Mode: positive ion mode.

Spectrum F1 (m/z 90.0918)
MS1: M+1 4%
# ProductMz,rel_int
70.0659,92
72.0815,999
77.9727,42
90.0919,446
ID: C4H12NO+; most likely C4H11NO as [M+H]+. No structure assigned. Estimated probability 0.81. Eluted at 0.2 min.
Candidates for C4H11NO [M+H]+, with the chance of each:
- Dimethylethanolamine, CN(C)CCO (0.48)
- 2-(ethylamino)ethanol, CCNCCO (0.04)
- something else (0.48)
Peak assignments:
- m/z 72.0815 C4H10N+ loss of H2O
- m/z 90.0919 C4H12NO+ precursor

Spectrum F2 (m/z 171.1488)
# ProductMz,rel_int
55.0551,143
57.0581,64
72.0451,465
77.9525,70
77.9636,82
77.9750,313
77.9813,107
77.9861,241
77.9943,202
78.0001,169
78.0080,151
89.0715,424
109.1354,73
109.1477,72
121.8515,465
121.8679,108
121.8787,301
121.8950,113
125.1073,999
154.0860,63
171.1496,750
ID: Best ion formula, uncertain: C9H19N2O+. A better scan would help confirm this. The spectrum may be mixed. Eluted at 0.2 min.

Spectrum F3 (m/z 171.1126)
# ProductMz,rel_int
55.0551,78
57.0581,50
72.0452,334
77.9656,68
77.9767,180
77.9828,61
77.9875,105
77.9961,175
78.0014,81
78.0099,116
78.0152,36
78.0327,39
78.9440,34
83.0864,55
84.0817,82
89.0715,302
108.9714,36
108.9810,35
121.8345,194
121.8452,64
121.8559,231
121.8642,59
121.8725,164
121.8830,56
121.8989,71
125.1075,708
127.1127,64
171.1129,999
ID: Best ion formula, uncertain: C8H15N2O2+. Class: Carboxylic acids and derivatives. Estimated probability 0.65. The spectrum may be mixed. Eluted at 0.2 min.
Peak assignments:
- m/z 55.0551 C4H7+
- m/z 72.0452 C3H6NO+ loss of C5H9NO
- m/z 83.0864 C6H11+ loss of C2H4N2O2
- m/z 84.0817 C5H10N+ loss of C3H5NO2
- m/z 89.0715 C3H9N2O+ loss of C5H6O
- m/z 125.1075 C7H13N2+ loss of CH2O2
- m/z 171.1129 C8H15N2O2+ precursor

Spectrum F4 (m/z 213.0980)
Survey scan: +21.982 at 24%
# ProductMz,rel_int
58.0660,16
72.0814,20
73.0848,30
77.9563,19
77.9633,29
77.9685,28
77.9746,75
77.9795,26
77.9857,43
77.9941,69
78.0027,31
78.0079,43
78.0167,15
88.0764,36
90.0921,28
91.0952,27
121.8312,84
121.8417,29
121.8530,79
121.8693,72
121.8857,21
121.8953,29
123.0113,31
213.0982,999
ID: Composition C7H18NO4S+; not identified further. The selected precursor is its M+1 isotope peak. Eluted at 0.4 min.

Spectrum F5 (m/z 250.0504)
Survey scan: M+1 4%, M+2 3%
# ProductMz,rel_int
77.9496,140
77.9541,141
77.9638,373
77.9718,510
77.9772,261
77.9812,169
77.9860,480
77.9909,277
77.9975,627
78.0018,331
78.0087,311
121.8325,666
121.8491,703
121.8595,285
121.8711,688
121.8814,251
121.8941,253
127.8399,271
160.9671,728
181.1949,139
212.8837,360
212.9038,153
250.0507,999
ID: Reads as inorganic or metal-containing ion. Estimated probability 0.65. Eluted at 0.6 min.

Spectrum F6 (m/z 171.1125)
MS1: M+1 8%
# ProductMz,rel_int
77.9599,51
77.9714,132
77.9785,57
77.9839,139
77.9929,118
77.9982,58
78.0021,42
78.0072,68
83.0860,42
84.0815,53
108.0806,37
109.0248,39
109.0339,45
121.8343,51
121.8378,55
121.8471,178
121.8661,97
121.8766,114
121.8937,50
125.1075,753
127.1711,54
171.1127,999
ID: C8H15N2O2+; most likely C8H14N2O2 as [M+H]+. No structure assigned. Eluted at 1.5 min.

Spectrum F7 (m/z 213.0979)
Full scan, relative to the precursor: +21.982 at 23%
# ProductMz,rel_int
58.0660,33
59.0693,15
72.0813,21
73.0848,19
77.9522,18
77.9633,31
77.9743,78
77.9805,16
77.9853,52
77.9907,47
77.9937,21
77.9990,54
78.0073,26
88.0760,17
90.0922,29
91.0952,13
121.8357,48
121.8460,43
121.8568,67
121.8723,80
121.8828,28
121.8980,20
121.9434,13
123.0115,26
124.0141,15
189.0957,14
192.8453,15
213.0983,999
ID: Composition C7H18NO4S+; not identified further. The selected precursor is its M+1 isotope peak. Eluted at 1.7 min.

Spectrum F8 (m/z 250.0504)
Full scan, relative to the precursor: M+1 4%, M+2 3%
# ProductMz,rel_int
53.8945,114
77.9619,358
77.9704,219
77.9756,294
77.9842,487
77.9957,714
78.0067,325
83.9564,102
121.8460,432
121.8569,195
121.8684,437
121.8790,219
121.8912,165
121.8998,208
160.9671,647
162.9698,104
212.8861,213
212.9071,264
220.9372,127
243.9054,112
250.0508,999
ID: Reads as inorganic or metal-containing ion. A better scan would help confirm this. Estimated probability 0.78. Eluted at 1.9 min.

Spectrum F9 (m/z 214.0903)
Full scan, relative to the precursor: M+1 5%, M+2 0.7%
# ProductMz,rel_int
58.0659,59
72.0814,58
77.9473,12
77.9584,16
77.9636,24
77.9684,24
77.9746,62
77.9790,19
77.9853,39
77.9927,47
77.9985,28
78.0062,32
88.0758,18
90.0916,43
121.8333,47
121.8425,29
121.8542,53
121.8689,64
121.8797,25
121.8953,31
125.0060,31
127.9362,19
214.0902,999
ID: No annotation. Eluted at 2.1 min.

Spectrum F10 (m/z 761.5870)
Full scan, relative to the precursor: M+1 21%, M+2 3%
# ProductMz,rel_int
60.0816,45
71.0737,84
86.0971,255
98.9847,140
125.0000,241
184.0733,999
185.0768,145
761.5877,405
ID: Composition C42H83NO8P+; not identified further. Class: Glycerophospholipids. The selected precursor is its M+1 isotope peak. Estimated probability 0.97. Eluted at 2.3 min.

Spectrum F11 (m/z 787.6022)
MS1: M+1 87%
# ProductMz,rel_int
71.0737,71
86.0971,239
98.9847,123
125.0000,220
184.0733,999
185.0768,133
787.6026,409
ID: Composition C44H85NO8P+; not identified further. Class: Glycerophospholipids. The selected precursor is its M+1 isotope peak. Estimated probability 0.96. Eluted at 2.3 min.

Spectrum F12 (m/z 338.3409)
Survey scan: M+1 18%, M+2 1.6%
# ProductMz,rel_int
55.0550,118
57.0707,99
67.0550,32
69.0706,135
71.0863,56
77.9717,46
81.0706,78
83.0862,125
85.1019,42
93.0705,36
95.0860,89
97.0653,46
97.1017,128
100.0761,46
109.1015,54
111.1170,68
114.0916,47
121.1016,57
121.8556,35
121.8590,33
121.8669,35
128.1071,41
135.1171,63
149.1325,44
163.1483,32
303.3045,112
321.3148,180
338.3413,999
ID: Composition C22H44NO+; not identified further. Estimated probability 1.00. Eluted at 2.3 min.
Peak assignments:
- m/z 55.0550 C4H7+
- m/z 57.0707 C4H9+
- m/z 67.0550 C5H7+
- m/z 69.0706 C5H9+
- m/z 71.0863 C5H11+
- m/z 81.0706 C6H9+
- m/z 83.0862 C6H11+
- m/z 85.1019 C6H13+
- m/z 93.0705 C7H9+
- m/z 95.0860 C7H11+
- m/z 97.0653 C6H9O+
- m/z 97.1017 C7H13+
- m/z 100.0761 C5H10NO+
- m/z 109.1015 C8H13+
- m/z 111.1170 C8H15+
- m/z 114.0916 C6H12NO+
- m/z 121.1016 C9H13+
- m/z 128.1071 C7H14NO+
- m/z 135.1171 C10H15+
- m/z 149.1325 C11H17+
- m/z 163.1483 C12H19+
- m/z 338.3413 C22H44NO+ precursor

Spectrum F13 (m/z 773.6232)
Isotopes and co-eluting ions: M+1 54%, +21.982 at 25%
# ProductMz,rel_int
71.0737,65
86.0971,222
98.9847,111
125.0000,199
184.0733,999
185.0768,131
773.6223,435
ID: [M+H]+ of PC O-36:2, C44H86NO7P. The selected precursor is its M+1 isotope peak. Estimated probability 0.92. Eluted at 2.4 min.

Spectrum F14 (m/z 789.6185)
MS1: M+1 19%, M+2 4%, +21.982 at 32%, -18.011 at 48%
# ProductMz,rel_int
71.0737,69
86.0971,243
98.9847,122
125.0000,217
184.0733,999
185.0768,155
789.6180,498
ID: [M+H]+ of PC 36:1, C44H86NO8P. The selected precursor is its M+1 isotope peak. Estimated probability 0.90. Eluted at 2.4 min.

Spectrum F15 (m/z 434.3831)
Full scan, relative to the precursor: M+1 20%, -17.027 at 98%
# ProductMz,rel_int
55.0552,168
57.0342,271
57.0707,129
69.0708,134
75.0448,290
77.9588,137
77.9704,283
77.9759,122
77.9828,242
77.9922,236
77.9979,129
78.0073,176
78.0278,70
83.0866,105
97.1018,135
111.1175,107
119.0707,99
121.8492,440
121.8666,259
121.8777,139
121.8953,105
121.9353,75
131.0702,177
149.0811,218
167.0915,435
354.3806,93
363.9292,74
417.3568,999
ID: Best ion formula, uncertain: C24H52NO5+. Another ion of the same compound would help confirm this. Eluted at 2.4 min.

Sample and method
Organism: Mus musculus
MS platform: Thermo Q Exactive HF hybrid Orbitrap
Preparation in this study: Cell pellets extracted with 80% methanol plus amino acid standards, bead homogenized, dried, reconstituted in water; ZIC-pHILIC column, Q Exactive HF, polarity switching data-dependent acquisition.
Material: cultured cells
Treatment: DRP-104 (sirpiglenastat, DON pro-drug)
Sample: chromatography: HILIC; SeQuant ZIC- pHILIC (150 x 2.1mm, 5um)
Project: Targeting Pancreatic Cancer Metabolic Dependencies through Glutamine Antagonism.
